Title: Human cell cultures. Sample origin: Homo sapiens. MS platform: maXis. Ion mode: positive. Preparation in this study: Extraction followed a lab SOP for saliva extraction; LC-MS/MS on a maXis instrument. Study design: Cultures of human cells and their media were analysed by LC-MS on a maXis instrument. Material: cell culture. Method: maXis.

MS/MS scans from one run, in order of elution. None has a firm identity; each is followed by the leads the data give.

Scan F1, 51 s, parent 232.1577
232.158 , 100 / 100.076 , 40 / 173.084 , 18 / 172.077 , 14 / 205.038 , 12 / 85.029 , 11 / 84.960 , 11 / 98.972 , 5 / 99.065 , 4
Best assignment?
Ion formula probably C11H22NO4+. This scan alone may not settle the call.

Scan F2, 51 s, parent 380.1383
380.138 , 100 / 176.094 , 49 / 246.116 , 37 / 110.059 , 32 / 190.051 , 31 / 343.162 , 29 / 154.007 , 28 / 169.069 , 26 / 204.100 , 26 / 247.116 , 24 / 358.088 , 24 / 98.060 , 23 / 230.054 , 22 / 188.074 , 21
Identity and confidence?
Candidate ion formulas, none certain: C15H26NO8S+ 0.16.

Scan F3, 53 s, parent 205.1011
188.072 , 100 C11H10NO2+ / 205.098 , 26 precursor / 146.061 , 16 C9H8NO+ / 189.075 , 13 / 159.093 , 4 C10H11N2+ tryptophan immonium / 144.083 , 4 C10H10N+
What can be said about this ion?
Likely Tryptophan, NC(Cc1c[nH]c2ccccc12)C(=O)O (C11H12N2O2, [M+H]+). Likely class: Indoles and derivatives. Estimated probability 0.84.
Chance of each structure for C11H12N2O2 [M+H]+: Tryptophan, NC(Cc1c[nH]c2ccccc12)C(=O)O (84%); none of these (16%)

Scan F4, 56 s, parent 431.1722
227.081 , 100 / 228.084 , 29 / 205.103 , 22 C16H13+ / 130.109 , 18 / 275.945 , 13 / 300.029 , 13 / 386.900 , 12 / 210.956 , 11 / 156.011 , 11 / 159.988 , 10 / 231.106 , 9 C6H16N4NaO4+ / 179.104 , 9 / 268.000 , 7 / 396.113 , 6
What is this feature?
The ion is C22H24N4NaO4+. This scan alone may not settle the call. Estimated probability 0.91.

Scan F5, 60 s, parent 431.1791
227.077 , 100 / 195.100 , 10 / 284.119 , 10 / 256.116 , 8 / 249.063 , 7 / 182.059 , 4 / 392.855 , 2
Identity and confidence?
Candidate ion formulas, none certain: C21H27N4O4S+ 0.12.

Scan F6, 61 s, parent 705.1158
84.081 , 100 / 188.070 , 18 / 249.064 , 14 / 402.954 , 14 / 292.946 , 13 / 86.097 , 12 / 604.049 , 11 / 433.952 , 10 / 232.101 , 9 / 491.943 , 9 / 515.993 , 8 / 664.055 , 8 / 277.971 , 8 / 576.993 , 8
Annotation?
Low-mass fragments fit 86.097 C5H12N+, 84.081 C5H10N+. Possible markers: 84.081 (lysine or pipecolate immonium).

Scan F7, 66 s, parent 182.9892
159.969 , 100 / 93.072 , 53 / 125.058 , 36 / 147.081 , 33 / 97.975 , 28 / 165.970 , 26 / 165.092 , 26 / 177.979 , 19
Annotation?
Ion formula probably C9H4NaOS+. This scan alone may not settle the call. Much of the strong signal is not assigned to this ion.

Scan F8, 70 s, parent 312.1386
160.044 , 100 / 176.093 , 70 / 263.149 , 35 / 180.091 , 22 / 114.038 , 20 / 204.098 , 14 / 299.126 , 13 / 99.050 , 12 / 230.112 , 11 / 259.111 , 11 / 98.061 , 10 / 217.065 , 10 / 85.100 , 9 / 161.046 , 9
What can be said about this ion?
Low-mass fragments fit 85.100 C6H13+. Candidate ion formulas, none certain: C14H22N3O3S+ 0.10.
